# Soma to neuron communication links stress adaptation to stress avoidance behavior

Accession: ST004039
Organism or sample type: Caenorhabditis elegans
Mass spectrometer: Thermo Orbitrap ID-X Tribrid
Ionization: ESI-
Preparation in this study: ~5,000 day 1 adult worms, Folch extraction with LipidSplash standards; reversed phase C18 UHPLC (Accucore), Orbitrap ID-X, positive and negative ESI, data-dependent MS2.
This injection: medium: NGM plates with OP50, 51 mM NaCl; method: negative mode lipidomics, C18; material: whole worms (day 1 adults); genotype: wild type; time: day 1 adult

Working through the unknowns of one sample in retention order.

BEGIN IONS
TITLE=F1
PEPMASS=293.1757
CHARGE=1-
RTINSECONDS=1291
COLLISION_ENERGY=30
59.014 43 C2H3O2-
61.988 63
99.009 22
136.089 32
192.116 108 C12H16O2-•
193.160 999 C13H21O-
194.163 32
221.155 61 C14H21O2- (loss of C3H4O2)
236.105 66
249.185 497 C16H25O2- (loss of CO2)
293.176 461 precursor
END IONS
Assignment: C17H25O4-; most likely C17H26O4 as [M-H]-. No structure assigned. Confidence 0.83.

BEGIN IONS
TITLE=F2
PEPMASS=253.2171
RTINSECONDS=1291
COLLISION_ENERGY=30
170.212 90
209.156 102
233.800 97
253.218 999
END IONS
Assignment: Tentative composition C16H29O2-.

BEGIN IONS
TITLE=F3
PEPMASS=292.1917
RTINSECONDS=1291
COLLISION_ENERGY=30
59.014 671 C2H3O2-
61.988 729
156.822 259
171.005 218
193.160 999 C13H21O- (loss of C4H5NO2)
248.203 775
249.186 377 C16H25O2- (loss of HNCO)
END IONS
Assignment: Composition C17H26NO3-; not identified further. A better scan would help confirm this. Confidence 0.94.

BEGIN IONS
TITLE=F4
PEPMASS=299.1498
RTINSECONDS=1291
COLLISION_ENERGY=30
59.014 999 C2H3O2-
168.008 324
217.004 397
299.152 435 precursor
END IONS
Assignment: Tentative composition C15H23O6-. A better scan would help confirm this. Confidence 0.71. The spectrum may be mixed.

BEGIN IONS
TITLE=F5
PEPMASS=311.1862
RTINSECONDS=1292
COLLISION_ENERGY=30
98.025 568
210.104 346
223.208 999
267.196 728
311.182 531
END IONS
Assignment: Tentative composition C17H27O5-. The spectrum may be mixed.

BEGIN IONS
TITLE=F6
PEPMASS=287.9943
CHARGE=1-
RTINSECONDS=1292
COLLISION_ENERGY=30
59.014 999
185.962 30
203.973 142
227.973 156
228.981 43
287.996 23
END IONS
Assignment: Precursor loses C2H4O2 to 227.973. Candidate ion formulas, none certain: C8H8N3O5P2- (score 0.56, explains 100%); C6H11NO8PS- (score 0.19, explains 100%). Top candidate: [M-H]- of C8H9N3O5P2. If C8H8N3O5P2-: main product ions: 227.973 C6H4N3O3P2-, 203.973 C4H4N3O3P2-, 59.014 C2H3O2-.

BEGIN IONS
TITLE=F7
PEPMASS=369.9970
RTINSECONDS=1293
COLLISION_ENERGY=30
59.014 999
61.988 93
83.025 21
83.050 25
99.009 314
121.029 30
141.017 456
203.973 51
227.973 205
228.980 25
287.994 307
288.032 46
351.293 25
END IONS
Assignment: Probably not a sample metabolite as such: magnesium adduct ion, MgC16H9NO6Cl-. Confidence 0.51. The spectrum may be mixed.

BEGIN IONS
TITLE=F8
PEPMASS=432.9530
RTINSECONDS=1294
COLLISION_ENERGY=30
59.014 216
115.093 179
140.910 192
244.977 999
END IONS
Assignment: Reads as inorganic or metal-containing ion. Confidence 0.65. The spectrum may be mixed.

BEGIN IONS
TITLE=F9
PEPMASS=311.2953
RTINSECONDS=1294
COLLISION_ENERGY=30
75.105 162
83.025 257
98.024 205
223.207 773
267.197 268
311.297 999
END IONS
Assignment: C20H39O2-; most likely C20H40O2 as [M-H]-. No structure assigned. The spectrum may be mixed.

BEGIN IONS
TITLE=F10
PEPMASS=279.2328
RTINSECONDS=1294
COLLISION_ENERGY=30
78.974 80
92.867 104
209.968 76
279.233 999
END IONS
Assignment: Composition C18H31O2-; not identified further. A better scan would help confirm this.

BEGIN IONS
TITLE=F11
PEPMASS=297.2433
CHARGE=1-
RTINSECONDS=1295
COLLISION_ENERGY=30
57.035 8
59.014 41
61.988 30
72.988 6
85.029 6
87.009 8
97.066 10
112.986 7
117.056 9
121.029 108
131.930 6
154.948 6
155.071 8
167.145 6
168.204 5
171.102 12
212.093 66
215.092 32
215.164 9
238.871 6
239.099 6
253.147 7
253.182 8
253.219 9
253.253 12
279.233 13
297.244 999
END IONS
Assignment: Composition C18H33O3-; not identified further. The spectrum may be mixed.

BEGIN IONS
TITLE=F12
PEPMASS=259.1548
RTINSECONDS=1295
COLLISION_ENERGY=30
87.008 157 C3H3O3-
121.029 999 C7H5O2-
259.152 129 precursor
END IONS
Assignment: Tentative composition C13H23O5-. Confidence 0.85. The spectrum may be mixed.

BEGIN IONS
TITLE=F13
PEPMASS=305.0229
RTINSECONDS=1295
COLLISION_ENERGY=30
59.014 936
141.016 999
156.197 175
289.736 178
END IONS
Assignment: Probably not a sample metabolite as such: salt cluster ion, C8H12O8Na3-. A better scan would help confirm this. Confidence 0.95. The spectrum may be mixed.

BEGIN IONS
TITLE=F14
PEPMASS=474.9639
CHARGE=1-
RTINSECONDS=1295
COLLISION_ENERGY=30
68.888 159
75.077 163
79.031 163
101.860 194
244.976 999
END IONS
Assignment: Reads as inorganic or metal-containing ion. Confidence 0.65.

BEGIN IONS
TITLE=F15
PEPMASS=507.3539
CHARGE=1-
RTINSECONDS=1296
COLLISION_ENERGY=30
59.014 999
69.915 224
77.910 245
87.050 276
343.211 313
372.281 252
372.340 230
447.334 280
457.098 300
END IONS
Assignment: Precursor loses C2H4O2 to 447.334.

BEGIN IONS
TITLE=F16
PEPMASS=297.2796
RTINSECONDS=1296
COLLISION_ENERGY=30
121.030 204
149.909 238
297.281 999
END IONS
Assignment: Composition C19H37O2-; not identified further. A better scan would help confirm this. The spectrum may be mixed.

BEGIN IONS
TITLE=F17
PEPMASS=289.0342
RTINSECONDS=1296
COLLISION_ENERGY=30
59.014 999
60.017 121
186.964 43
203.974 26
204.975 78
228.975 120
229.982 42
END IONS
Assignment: No annotation. The spectrum may be mixed.

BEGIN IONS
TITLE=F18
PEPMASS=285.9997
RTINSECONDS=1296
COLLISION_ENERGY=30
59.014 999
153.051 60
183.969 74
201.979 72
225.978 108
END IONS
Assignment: Candidate ion formulas, none certain: C5H10N3O7P2- (score 0.11, explains 73%); C6H10ClN3O6P- (score 0.09, explains 73%); C7H10Cl2N3O5- (score 0.09, explains 73%).

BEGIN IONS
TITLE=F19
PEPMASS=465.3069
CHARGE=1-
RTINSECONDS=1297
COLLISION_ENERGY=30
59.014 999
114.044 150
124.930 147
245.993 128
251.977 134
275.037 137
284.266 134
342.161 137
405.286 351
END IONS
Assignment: Precursor loses C2H4O2 to 405.286. Candidate ion formulas, none certain: C23H45O9- (score 0.29, explains 38%).
